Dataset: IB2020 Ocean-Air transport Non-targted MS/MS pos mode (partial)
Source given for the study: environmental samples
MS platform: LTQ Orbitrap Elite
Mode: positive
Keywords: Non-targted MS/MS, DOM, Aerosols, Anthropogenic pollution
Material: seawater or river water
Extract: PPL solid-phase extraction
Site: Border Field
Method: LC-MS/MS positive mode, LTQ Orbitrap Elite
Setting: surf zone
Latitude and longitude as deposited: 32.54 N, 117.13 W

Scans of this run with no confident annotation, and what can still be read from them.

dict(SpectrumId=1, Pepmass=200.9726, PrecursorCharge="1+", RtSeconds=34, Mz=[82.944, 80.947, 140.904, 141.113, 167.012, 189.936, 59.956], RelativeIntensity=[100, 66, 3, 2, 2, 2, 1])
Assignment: Reads as inorganic or metal-containing ion. This scan alone may not settle the call. Confidence 0.75.

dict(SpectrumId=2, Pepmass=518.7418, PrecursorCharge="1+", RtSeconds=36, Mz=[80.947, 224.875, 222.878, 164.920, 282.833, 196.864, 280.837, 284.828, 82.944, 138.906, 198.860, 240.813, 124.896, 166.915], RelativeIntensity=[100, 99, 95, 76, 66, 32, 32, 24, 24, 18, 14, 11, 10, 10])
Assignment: Reads as inorganic or metal-containing ion. Confidence 0.80.

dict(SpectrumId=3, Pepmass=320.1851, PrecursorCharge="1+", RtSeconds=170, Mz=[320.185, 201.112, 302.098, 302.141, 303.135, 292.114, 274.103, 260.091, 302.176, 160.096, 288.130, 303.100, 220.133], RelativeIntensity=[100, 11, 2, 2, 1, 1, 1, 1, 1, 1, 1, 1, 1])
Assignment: Tentative formulas, best first: C18H26NO4+ (score 0.52, explains 29%). The first would be C18H25NO4 as [M+H]+. If C18H26NO4+: main product ions: 220.133 C13H18NO2+, 201.112 C10H17O4+, 160.096 C7H14NO3+. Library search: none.

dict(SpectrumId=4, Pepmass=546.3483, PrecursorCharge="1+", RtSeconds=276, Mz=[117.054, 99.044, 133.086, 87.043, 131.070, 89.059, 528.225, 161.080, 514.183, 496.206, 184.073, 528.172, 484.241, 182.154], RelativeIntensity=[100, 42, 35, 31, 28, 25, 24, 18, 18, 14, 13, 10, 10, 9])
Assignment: C24H52NO12+; most likely C24H48O12 as [M+NH4]+. No structure assigned. This scan alone may not settle the call. Confidence 0.91.
Chance of each structure for C24H48O12 [M+NH4]+: 0.13 CCOCCOCCOCCOCCOCCOCCOCCOCCOCCOCCC(=O)OC; 0.87 none of these
Peak assignments: 87.043 C4H7O2+; 89.059 C4H9O2+; 99.044 C5H7O2+; 117.054 C5H9O3+; 131.070 C6H11O3+; 133.086 C6H13O3+; 161.080 C7H13O4+; 182.154 C11H20NO+; 184.073 C9H12O4+•

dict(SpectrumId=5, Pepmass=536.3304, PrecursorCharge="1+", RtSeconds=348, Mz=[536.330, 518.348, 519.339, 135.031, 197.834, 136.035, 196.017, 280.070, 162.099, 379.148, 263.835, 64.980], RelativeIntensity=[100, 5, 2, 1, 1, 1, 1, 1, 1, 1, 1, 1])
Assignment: Composition C26H47N3NaO7+; not identified further. Another ion of the same compound would help confirm this.

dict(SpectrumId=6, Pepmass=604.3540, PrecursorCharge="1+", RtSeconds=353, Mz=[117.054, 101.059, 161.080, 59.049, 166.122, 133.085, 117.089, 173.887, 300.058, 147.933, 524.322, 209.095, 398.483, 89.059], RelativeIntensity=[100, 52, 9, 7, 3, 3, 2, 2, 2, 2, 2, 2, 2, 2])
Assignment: Best ion formula, uncertain: C26H54NO14+. Confidence 0.54.
Peak assignments: 59.049 C3H7O+; 101.059 C5H9O2+; 117.054 C5H9O3+; 161.080 C7H13O4+

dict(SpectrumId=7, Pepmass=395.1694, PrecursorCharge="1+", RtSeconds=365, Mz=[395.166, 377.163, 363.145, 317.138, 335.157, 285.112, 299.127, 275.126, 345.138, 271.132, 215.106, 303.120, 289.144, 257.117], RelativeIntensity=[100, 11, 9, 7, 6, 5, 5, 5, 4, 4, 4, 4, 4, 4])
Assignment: C20H27O8+; most likely C20H26O8 as [M+H]+. No structure assigned. Confidence 0.91.
Peak assignments: 215.106 C14H15O2+; 257.117 C16H17O3+; 271.132 C17H19O3+; 285.112 C17H17O4+; 299.127 C18H19O4+ (loss of C2H8O4); 317.138 C18H21O5+ (loss of C2H6O3); 395.166 precursor

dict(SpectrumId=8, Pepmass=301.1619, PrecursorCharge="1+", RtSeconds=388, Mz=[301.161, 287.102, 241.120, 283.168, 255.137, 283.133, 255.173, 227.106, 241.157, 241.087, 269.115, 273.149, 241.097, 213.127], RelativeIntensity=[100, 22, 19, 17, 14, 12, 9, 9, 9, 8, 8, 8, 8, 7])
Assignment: Composition C13H26NaO6+; not identified further. Another ion of the same compound would help confirm this.

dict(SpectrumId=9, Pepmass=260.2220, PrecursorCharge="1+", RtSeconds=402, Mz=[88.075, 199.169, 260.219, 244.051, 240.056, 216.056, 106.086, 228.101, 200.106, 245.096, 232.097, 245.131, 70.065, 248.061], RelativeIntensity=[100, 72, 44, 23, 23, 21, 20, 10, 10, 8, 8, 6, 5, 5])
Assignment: Fragments with one fitting formula: 106.086 C4H12NO2+, 88.075 C4H10NO+, 70.065 C4H8N+. Tentative formulas, best first: C14H30NO3+ (score 0.38, explains 36%). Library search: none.

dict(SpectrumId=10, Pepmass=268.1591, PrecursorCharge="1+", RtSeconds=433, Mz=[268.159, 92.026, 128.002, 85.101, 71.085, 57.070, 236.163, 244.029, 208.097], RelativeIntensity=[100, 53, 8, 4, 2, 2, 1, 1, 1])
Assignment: Fragments with one fitting formula: 85.101 C6H13+. Tentative formulas, best first: C13H28Cl2N+ (score 0.08, explains 87%). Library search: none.

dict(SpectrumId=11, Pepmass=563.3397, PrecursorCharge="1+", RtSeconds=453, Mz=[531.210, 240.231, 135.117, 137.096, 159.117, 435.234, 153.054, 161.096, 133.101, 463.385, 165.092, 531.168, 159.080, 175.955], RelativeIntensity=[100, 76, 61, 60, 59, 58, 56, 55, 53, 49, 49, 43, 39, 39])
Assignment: Best ion formula, uncertain: C26H52NaO11+. Another ion of the same compound would help confirm this.

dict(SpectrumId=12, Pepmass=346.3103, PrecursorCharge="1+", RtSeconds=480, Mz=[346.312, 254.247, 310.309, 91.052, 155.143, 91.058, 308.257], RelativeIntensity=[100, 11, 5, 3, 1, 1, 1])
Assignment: Tentative formulas, best first: C23H40NO+ (score 0.84, explains 66%). The first would be C23H39NO as [M+H]+. If C23H40NO+: peaks explained: 254.247 C16H32NO+, 155.143 C10H19O+. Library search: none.

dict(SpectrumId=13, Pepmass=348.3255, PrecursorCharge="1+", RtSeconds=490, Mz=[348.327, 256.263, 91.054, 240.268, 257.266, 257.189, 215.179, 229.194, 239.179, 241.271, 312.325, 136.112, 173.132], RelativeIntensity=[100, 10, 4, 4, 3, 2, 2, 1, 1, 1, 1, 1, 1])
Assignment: C23H42NO+; most likely C23H42NO as [M]+. No structure assigned. Confidence 0.82.
Chance of each structure for C23H42NO [M]+: 0.16 CCCCCCCCCCCCC(O)C[N+](C)(C)Cc1ccccc1 (in silico); 0.84 none of these
Peak assignments: 91.054 C7H7+; 136.112 C9H14N+; 173.132 C13H17+; 240.268 C16H34N+; 256.263 C16H34NO+ (loss of C7H8); 348.327 precursor

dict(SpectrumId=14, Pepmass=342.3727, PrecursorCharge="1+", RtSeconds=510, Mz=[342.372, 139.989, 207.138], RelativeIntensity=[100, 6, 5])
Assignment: Composition C22H48NO+; not identified further. This scan alone may not settle the call.

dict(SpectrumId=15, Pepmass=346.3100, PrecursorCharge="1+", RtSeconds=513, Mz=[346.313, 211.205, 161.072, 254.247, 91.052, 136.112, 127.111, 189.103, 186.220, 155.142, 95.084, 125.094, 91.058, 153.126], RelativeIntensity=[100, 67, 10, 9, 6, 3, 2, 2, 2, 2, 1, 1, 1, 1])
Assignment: Tentative formulas, best first: C23H40NO+ (score 0.89, explains 61%). The first would be C23H39NO as [M+H]+. If C23H40NO+: peaks explained: 254.247 C16H32NO+, 211.205 C14H27O+, 136.112 C9H14N+. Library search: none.

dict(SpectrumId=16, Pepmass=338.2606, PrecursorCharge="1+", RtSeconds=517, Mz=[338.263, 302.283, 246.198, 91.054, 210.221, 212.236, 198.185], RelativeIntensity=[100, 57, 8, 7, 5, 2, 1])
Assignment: Losses from the precursor: HCl to 302.283. Fragments with one fitting formula: 91.054 C7H7+. Tentative formulas, best first: C21H37ClN+ (score 0.10, explains 88%). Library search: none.

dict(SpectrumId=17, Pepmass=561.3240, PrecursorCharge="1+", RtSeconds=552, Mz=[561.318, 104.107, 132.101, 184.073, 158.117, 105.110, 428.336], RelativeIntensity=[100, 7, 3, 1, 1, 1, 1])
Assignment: Fragments with one fitting formula: 158.117 C8H16NO2+, 132.101 C6H14NO2+, 104.107 C5H14NO+. Formula: undetermined. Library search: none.

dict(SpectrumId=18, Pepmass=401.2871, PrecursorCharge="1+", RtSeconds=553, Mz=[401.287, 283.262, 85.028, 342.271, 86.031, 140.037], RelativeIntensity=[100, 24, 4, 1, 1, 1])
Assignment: [M+Na]+ of C20H42O6; a weak lead is 2-[2-[2-[2-(2-decoxyethoxy)ethoxy]ethoxy]ethoxy]ethanol, CCCCCCCCCCOCCOCCOCCOCCOCCO or something close to it. Another ion of the same compound would help confirm this. Confidence 0.54.
Peak assignments: 85.028 C4H5O2+; 283.262 C18H35O2+; 401.287 precursor

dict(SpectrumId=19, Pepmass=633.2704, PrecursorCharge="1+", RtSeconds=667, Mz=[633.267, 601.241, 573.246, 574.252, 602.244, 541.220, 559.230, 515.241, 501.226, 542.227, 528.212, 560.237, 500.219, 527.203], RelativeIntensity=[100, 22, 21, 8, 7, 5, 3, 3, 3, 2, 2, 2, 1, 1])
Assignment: Losses from the precursor: CH4O to 601.241, C2H4O2 to 573.246, C5H8O4 to 501.226. Formula: undetermined. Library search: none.

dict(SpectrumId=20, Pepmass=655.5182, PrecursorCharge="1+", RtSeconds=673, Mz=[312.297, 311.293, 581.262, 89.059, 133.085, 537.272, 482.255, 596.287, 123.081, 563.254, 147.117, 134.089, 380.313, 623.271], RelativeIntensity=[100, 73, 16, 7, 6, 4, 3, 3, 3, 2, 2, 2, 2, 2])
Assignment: Best ion formula, uncertain: C34H72NO10+. What was isolated is the M+1 isotope of that ion.

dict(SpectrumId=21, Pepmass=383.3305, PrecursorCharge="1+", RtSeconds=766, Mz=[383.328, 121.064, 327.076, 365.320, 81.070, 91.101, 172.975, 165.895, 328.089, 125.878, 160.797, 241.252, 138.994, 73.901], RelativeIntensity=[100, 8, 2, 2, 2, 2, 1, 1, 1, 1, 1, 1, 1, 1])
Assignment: Best ion formula, uncertain: C27H43O+.

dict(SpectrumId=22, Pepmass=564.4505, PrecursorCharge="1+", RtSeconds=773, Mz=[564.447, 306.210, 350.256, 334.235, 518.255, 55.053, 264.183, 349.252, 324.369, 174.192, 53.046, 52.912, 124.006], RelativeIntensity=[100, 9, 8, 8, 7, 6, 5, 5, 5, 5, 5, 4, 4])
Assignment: Best ion formula, uncertain: C32H61NNaO5+. What was isolated is the M+2 isotope of that ion.

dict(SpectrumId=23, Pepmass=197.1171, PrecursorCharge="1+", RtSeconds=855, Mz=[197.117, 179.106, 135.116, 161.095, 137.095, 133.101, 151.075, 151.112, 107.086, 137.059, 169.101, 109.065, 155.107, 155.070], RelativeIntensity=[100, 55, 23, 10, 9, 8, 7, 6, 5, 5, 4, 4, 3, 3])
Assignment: Tentatively Loliolide, CC1(C)CC(O)CC2(C)OC(=O)C=C12 (C11H16O3, [M+H]+). Confidence 0.57.
Chance of each structure for C11H16O3 [M+H]+: 0.57 Loliolide, CC1(C)CC(O)CC2(C)OC(=O)C=C12; 0.43 none of these
Peak assignments: 107.086 C8H11+ (loss of C3H6O3); 109.065 C7H9O+ (loss of C4H8O2); 133.101 C10H13+ (loss of CH2O2 + H2O); 135.116 C10H15+ (loss of CH2O3); 137.059 C8H9O2+ (loss of C3H8O); 137.095 C9H13O+ (loss of C2H4O2); 151.075 C9H11O2+ (loss of C2H6O); 151.112 C10H15O+ (loss of CH2O2); 155.070 C8H11O3+ (loss of C3H6); 155.107 C9H15O2+ (loss of C2H2O); 161.095 C11H13O+ (loss of 2 H2O); 179.106 C11H15O2+ (loss of H2O); 197.117 precursor

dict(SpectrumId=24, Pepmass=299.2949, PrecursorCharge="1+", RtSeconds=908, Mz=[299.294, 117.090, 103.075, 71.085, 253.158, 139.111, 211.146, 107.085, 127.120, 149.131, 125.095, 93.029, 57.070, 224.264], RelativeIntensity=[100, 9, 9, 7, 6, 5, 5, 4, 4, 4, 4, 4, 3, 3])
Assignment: Composition C19H39O2+; not identified further. This scan alone may not settle the call.

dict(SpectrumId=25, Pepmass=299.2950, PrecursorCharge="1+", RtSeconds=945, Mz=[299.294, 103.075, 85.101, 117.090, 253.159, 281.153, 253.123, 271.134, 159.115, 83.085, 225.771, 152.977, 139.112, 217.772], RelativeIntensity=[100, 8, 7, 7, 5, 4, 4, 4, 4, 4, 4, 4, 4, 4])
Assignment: [M+H]+ of C19H38O2; a weak lead is Methyl stearate, CCCCCCCCCCCCCCCCCC(=O)OC or something close to it.

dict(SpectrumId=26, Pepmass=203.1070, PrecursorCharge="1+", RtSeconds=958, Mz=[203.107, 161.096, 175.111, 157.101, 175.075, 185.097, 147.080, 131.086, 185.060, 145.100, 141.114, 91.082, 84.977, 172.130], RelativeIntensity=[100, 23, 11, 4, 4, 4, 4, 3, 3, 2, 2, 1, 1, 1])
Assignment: Losses from the precursor: CO to 175.111, C2H4 to 175.075, C2H2O to 161.096, CH2O2 to 157.101. Tentative formulas, best first: C13H15O2+ (score 0.73, explains 31%). If C13H15O2+: main product ions: 175.111 C12H15O+, 175.075 C11H11O2+, 161.096 C11H13O+, 157.101 C12H13+, 147.080 C10H11O+, 145.100 C11H13+, 131.086 C10H11+. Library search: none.
